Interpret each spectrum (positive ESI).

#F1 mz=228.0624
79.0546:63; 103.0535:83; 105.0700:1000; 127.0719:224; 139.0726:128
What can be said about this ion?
Tentative formulas, best first: C9H14N3S2+ (53% of fragment height). Fragments with one fitting formula: 105.0700 C8H9+, 103.0535 C8H7+, 79.0546 C6H7+. Observed at 3.7 min.

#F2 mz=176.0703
103.0545:123 [C8H7+ loss of C2H3NO2]; 130.0648:1000 [C9H8N+ indolylmethyl (quinolinium)]; 131.0688:114
Annotation?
[M+H]+ of C10H9NO2, probably Indole-3-acetic acid, O=C(O)Cc1c[nH]c2ccccc12. Class: Indoles and derivatives. Confidence 0.71. Observed at 4.0 min.
Ranked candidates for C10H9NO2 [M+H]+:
71% Indole-3-acetic acid, O=C(O)Cc1c[nH]c2ccccc12
29% something else

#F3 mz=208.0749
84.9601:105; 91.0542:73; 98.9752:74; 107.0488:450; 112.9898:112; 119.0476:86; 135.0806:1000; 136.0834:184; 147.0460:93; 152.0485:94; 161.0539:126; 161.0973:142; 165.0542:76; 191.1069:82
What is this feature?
Fragments with one fitting formula: 135.0806 C9H11O+, 91.0542 C7H7+. Observed at 4.8 min.

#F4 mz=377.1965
135.0798:1000 [C9H11O+]; 136.0842:107; 209.1176:302 [C12H17O3+]; 210.1214:50
What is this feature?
[M+H]+ of C21H28O6, probably Bisphenol A bis(2,3-dihydroxypropyl) ether, CC(C)(c1ccc(OCC(O)CO)cc1)c1ccc(OCC(O)CO)cc1. Class: Benzene and substituted derivatives. Confidence 0.85. Observed at 4.8 min.
Ranked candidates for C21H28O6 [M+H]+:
85% Bisphenol A bis(2,3-dihydroxypropyl) ether, CC(C)(c1ccc(OCC(O)CO)cc1)c1ccc(OCC(O)CO)cc1
15% something else

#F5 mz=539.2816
336.9924:55; 345.2371:56; 363.2509:1000 [C20H36NaO4+]; 364.2544:214; 539.2874:128 [precursor]
What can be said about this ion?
Tentative composition C26H44NaO10+. Confidence 0.73. Observed at 5.1 min.

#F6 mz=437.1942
162.0206:62; 173.1314:61; 218.1541:51; 229.1937:59; 258.1943:51; 303.1204:284 [C15H20NaO5+]; 437.1940:1000 [precursor]
Which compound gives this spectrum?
Tentative composition C24H30NaO6+. This scan alone may not settle the call. Confidence 0.82. Observed at 6.3 min.
Ranked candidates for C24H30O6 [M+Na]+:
16% Dimethyldibenzylidene sorbitol, Cc1ccc(C2OC3COC(c4ccc(C)c(C)c4)OC3C(C(O)CO)O2)cc1C
8% CCc1ccc(C2OC3COC(c4ccc(CC)cc4)OC3C(C(O)CO)O2)cc1
76% something else

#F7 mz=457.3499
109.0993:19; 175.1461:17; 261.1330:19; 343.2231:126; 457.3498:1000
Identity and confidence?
Tentative composition C26H49O6+. This scan alone may not settle the call. Observed at 8.6 min.

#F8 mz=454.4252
85.1017:49 [C6H13+]; 121.1010:76 [C9H13+]; 138.1278:830 [C9H16N+]; 139.1289:72; 166.1225:878 [C10H16NO+]; 167.1264:90; 184.1332:353 [C10H18NO2+]; 268.2980:202; 270.3162:1000 [C18H40N+]; 271.3156:186; 408.4208:196 [C27H54NO+ loss of CH2O2]; 409.4244:88; 436.4155:374 [C28H54NO2+ loss of H2O]; 437.4184:58
What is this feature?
[M+H]+ of C28H55NO3; a weak lead is 10-(octadecylamino)-10-oxodecanoic acid, CCCCCCCCCCCCCCCCCCNC(=O)CCCCCCCCC(=O)O or something close to it. Class: Fatty Acyls. Confidence 0.69. Observed at 9.7 min.
Ranked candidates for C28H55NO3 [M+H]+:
69% 10-(octadecylamino)-10-oxodecanoic acid, CCCCCCCCCCCCCCCCCCNC(=O)CCCCCCCCC(=O)O
31% something else

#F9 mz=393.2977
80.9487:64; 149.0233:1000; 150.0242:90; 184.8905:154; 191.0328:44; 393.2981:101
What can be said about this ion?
Tentative composition C22H42NaO4+. Observed at 9.8 min.

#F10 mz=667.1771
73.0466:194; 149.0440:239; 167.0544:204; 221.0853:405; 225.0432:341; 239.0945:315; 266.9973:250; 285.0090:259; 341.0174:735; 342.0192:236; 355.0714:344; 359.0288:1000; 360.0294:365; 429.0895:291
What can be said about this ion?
Reads as siloxane background ion. Confidence 0.95. Observed at 10.1 min.

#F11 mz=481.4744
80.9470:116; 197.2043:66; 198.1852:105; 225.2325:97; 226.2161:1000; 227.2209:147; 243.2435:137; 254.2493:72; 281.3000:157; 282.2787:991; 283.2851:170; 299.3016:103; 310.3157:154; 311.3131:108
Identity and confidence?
Tentative formulas, best first: C30H61N2O2+ (46% of fragment height). Observed at 10.5 min.

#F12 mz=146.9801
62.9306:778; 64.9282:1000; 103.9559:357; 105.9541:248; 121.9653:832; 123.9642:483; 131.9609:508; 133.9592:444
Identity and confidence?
Reads as inorganic or metal-containing ion. Confidence 0.80. Observed at 12.5 min.

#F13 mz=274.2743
106.0867:132 [C4H12NO2+]; 133.9268:79; 212.0166:57; 230.1396:96; 254.2498:59; 256.2630:178 [C16H34NO+ loss of H2O]; 274.2740:1000 [precursor]
Annotation?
Ion formula C16H36NO2+; adduct and structure open. Confidence 1.00. Observed at 12.6 min.
Ranked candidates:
30% Palmitic acid, CCCCCCCCCCCCCCCC(=O)O as [M+NH4]+
8% Lauryldiethanolamine, CCCCCCCCCCCCN(CCO)CCO as [M+H]+
62% something else

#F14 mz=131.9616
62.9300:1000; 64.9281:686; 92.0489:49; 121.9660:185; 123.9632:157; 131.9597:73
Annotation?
Reads as inorganic or metal-containing ion. Confidence 0.80. Observed at 13.1 min.

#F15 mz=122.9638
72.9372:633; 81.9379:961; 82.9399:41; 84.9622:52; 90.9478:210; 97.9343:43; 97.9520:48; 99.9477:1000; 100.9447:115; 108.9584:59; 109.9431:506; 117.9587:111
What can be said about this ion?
Reads as inorganic or metal-containing ion. Confidence 0.80. Observed at 13.4 min.

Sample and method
Species: Homo sapiens
Mass spectrometer: maXis
Preparation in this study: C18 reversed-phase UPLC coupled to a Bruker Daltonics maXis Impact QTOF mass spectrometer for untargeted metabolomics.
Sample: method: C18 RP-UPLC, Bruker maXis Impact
Project: ONR Fecal match - ONR Plasma match
